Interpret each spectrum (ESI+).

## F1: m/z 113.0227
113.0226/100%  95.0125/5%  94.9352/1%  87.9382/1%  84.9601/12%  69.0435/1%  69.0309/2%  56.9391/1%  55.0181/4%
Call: Composition C5H5O3+; not identified further. Elutes at 5.1 min.

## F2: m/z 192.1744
192.1748/58% [C13H22N+ precursor]  184.0930/14%  161.9834/7%  146.0560/8%  145.9775/8%  139.0621/10%  136.0714/6%  124.0578/5%  100.1106/27% [C6H14N+ (C7H8 lost)]  91.0531/100% [C7H7+]  88.0759/27%  84.9580/25%  69.0699/12% [C5H9+]  58.9603/8%
Call: Ion formula probably C13H22N+. Class: Benzene and substituted derivatives. Elutes at 5.2 min.

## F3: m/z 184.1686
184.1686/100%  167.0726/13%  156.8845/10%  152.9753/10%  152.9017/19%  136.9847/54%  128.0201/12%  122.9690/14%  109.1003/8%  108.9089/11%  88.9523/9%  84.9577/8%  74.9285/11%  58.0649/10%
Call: Unassigned. Elutes at 5.2 min.

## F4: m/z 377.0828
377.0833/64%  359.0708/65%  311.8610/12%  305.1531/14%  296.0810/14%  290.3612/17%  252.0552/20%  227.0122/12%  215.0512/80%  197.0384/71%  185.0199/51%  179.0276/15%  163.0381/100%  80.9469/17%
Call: Mass differences fit H2O to 359.0708. Ranked ion formulas (unconfirmed): C14H21N2O6S2+ 0.25. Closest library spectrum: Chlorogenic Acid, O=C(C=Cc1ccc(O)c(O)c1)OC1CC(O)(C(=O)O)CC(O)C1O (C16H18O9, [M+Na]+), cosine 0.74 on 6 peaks; too weak to name it. Elutes at 5.2 min.

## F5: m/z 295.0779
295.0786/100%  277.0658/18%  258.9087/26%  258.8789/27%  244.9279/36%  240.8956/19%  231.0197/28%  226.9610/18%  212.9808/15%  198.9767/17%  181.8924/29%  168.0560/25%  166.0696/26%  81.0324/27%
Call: Mass differences fit H2O to 277.0658. Elutes at 5.2 min.

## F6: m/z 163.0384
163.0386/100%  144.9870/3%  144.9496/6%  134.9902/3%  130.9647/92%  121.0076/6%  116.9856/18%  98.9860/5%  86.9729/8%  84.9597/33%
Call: Likely inorganic or metal-containing ion. Elutes at 5.2 min.

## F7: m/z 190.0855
190.0856/100% [C11H12NO2+ precursor]  188.1080/8%  172.1685/8%  162.0899/6% [C10H12NO+ (CO lost)]  151.8622/8%  148.0748/11% [C9H10NO+ (C2H2O lost)]  147.0669/11%  139.9582/12%  134.0561/18%  122.0593/7% [C7H8NO+ (C4H4O lost)]  122.0250/11%  108.9949/6%  98.9748/7%  81.0326/90% [C5H5O+]
Call: C11H12NO2+; most likely C11H11NO2 as [M+H]+. No structure assigned. Elutes at 5.3 min.
Possible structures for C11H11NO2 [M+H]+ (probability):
  2-Acetyl-1-furfurylpyrrole, CC(=O)c1cccn1Cc1ccco1 0.13
  none of these 0.87

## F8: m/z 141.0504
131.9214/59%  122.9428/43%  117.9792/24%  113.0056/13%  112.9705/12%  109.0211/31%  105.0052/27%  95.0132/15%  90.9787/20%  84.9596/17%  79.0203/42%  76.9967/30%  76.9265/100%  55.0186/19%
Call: No confident match or formula. Elutes at 5.3 min.

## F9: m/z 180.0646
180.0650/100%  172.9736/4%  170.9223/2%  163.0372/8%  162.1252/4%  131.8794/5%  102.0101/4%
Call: Ion formula probably C9H10NO3+. Elutes at 5.3 min.

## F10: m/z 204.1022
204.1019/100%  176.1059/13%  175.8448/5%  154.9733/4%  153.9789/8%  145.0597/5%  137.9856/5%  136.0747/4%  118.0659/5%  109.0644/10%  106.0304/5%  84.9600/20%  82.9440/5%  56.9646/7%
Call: Unassigned. Elutes at 5.4 min.

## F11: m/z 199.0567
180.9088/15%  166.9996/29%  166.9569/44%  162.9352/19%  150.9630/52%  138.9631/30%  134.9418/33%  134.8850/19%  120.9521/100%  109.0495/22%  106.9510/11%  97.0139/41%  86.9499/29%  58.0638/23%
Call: No annotation. Elutes at 5.5 min.

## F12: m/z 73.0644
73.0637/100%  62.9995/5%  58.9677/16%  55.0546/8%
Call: C4H9O+; most likely C4H8O as [M+H]+. No structure assigned. Elutes at 5.6 min.

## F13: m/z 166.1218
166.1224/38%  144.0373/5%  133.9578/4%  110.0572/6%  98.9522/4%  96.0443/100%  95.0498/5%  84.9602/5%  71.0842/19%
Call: Ranked ion formulas (unconfirmed): C10H16NO+ 0.71. Top candidate: [M+H]+ of C10H15NO. Assuming C10H16NO+: assigned ions: 96.0443 C5H6NO+, 95.0498 C6H7O+, 71.0842 C5H11+. Elutes at 5.6 min.

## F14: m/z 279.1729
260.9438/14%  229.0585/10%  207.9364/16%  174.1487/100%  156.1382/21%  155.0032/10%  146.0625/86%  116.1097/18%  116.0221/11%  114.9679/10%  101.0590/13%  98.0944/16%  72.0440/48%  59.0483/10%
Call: Ranked ion formulas (unconfirmed): C12H27N2O3S+ 0.28. Elutes at 5.6 min.

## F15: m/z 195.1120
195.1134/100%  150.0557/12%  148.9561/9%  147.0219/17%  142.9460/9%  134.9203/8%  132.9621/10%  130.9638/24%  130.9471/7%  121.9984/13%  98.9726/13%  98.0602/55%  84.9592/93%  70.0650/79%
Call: Ion formula probably C10H15N2O2+. Elutes at 5.6 min.

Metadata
Species: Mus musculus
Instrument: 6545 Q-TOF LC/MS
Study design: Bronchoalveolar lavage fluid from mice with or without induced acute respiratory distress syndrome (ARDS) was profiled by untargeted LC-MS/MS. ARDS mice received sham, LPS, or engineered extracellular vesicles (IL4 or IL10) treatments, compared with healthy controls.
Preparation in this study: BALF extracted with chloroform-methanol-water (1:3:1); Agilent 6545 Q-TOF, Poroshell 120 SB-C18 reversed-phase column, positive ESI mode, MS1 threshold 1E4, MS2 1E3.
Treatment: ARDS, engineered EVs (IL10)
Material: bronchoalveolar lavage fluid
Health: ARDS
Latitude and longitude as deposited: 40.00 N, 83.02 W
Extract: chloroform-methanol-water (1:3:1)
Dataset: Untargeted metabolomics of mice BALF (treatment of ARDS with EVs) (POS mode 1E4 1E3)
Keywords: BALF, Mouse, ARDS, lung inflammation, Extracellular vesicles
